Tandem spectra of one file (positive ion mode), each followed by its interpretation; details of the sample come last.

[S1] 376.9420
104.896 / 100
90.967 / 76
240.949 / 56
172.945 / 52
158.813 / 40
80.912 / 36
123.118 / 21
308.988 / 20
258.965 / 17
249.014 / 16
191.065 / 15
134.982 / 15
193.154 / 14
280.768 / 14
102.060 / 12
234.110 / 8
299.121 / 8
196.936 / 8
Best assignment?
Reads as inorganic or metal-containing ion. Eluted at 6.3 min.

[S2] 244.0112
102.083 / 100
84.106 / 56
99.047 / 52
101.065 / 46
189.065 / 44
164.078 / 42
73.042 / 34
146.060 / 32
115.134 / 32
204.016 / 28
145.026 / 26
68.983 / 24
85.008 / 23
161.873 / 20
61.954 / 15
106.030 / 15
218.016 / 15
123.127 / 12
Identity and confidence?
No confident match or formula. Eluted at 6.3 min.

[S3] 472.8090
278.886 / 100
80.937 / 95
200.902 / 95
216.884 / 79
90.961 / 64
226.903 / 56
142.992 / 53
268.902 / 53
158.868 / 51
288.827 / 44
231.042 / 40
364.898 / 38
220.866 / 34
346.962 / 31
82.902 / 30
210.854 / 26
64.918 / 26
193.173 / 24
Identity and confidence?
Reads as inorganic or metal-containing ion. Eluted at 6.3 min.

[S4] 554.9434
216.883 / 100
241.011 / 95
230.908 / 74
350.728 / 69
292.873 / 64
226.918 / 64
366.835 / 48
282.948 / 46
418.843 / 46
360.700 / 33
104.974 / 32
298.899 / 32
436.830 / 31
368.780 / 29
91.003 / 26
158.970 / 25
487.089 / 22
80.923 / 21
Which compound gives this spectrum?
Reads as inorganic or metal-containing ion. Eluted at 6.3 min.

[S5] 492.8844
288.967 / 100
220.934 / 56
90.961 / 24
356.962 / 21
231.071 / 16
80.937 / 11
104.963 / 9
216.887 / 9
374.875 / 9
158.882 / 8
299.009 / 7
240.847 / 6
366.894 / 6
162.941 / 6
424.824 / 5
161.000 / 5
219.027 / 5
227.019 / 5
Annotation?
Reads as inorganic or metal-containing ion. Eluted at 6.3 min.

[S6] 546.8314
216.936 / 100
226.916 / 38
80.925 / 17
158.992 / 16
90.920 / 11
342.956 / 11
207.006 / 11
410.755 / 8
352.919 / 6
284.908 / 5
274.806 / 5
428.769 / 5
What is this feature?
Reads as inorganic or metal-containing ion. Eluted at 6.3 min.

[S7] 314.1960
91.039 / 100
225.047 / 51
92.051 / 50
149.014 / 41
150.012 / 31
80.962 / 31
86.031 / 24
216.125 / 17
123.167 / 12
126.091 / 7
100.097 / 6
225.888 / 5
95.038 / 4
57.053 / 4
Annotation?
Best ion formula, uncertain: C16H28NO5+. Some main peaks are unassigned, so the spectrum may be mixed. Eluted at 6.2 min.

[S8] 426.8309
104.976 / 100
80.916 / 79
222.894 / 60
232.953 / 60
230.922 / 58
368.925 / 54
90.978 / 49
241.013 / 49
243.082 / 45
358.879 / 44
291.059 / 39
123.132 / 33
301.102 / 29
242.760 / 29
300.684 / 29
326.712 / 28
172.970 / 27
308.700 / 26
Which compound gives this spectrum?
Reads as inorganic or metal-containing ion. Eluted at 6.3 min.

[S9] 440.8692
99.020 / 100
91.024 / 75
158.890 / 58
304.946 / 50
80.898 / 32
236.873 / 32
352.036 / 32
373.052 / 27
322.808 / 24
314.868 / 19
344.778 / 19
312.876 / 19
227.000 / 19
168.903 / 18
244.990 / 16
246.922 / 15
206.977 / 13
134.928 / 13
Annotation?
Reads as inorganic or metal-containing ion. Eluted at 6.3 min.

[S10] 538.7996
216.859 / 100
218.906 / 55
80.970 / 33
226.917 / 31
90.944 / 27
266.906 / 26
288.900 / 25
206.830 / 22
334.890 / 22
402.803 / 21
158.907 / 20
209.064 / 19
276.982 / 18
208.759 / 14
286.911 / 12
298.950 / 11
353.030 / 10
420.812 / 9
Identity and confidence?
Reads as inorganic or metal-containing ion. Eluted at 6.3 min.

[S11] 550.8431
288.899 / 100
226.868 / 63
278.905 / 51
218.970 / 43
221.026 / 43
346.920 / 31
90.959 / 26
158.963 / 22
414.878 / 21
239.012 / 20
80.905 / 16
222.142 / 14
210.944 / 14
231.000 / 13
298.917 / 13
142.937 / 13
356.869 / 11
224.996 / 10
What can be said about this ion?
Reads as inorganic or metal-containing ion. Eluted at 6.2 min.

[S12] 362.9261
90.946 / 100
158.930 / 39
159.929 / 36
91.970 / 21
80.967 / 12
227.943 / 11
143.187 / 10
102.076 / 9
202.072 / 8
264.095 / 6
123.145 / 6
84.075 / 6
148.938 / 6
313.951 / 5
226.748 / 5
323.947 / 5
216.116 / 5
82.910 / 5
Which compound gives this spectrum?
Reads as inorganic or metal-containing ion. Eluted at 6.2 min.

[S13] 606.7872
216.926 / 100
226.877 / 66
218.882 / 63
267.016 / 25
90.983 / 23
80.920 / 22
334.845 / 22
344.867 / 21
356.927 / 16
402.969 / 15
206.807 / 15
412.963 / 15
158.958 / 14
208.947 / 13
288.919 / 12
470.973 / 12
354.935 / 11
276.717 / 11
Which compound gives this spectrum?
Reads as inorganic or metal-containing ion. Eluted at 6.3 min.

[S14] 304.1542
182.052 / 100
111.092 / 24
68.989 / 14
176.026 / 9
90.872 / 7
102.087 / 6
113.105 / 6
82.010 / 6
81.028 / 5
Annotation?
Best ion formula, uncertain: C17H22NO4+. This scan alone may not settle the call. Some main peaks are unassigned, so the spectrum may be mixed. Eluted at 6.3 min.

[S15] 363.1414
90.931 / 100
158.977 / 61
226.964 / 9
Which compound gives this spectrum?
Best ion formula, uncertain: C17H24NaO7+. This ion alone may not settle the call. Some main peaks are unassigned, so the spectrum may be mixed. Eluted at 6.3 min.

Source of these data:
Species: Homo sapiens
MS platform: Orbitrap Eclipse
Sample: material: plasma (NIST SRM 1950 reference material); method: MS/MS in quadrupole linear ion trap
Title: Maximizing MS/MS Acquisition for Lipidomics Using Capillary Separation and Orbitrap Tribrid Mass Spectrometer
